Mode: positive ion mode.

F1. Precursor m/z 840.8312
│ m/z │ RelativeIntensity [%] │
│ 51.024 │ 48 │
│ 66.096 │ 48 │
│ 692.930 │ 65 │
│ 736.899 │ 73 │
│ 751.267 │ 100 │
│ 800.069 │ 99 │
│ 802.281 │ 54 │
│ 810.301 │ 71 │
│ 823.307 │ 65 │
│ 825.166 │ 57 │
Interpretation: Not annotated. The spectrum may be mixed. Eluted at 549 s. CE 15.

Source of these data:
Instrument: Waters SYNAPT G2-S
